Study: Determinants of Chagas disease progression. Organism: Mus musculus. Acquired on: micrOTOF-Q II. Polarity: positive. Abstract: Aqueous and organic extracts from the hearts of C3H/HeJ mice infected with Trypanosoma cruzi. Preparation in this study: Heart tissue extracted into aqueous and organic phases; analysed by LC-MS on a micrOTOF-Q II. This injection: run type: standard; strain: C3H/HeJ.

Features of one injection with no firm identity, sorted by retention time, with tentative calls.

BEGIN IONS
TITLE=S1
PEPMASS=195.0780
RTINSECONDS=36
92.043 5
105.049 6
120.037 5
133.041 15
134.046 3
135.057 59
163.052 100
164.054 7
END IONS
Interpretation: Precursor loses CH4O to 163.052, C2H4O2 to 135.057.

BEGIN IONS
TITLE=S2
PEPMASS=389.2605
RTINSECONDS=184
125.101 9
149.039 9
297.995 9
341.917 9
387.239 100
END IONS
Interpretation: Ranked ion formulas (unconfirmed): C26H33N2O+ 0.25.

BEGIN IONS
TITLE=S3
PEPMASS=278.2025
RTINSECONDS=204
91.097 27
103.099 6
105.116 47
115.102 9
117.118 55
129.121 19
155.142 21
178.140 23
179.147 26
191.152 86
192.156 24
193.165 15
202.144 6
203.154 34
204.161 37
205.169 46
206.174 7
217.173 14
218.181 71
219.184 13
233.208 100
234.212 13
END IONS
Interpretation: Precursor loses C2H4O2 to 218.181. Low-mass fragments fit 103.099 C3H11N4+.

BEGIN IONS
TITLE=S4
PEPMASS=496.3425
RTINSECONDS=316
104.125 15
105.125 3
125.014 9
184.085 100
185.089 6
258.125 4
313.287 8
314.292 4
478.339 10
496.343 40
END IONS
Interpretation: The ion is C24H51NO7P+. Class: Glycerophospholipids. This scan alone may not settle the call. (p = 0.91).
Annotated peaks: 313.287 = C23H37+ | 496.343 = C24H51NO7P+ precursor

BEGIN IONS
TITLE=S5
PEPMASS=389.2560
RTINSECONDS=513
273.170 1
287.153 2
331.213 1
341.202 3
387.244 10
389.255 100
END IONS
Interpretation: Ranked ion formulas (unconfirmed): C21H33N4O3+ 0.13.

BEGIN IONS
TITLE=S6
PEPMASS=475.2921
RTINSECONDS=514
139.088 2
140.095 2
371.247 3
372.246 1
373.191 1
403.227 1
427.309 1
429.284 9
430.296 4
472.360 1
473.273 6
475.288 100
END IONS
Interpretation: Precursor loses CH2O2 to 429.284. Low-mass fragments fit 139.088 C7H11N2O+.

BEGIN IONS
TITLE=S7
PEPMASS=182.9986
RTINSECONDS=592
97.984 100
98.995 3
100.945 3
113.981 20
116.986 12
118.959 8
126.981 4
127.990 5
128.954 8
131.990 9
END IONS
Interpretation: Reads as inorganic or metal-containing ion. (p = 0.80)
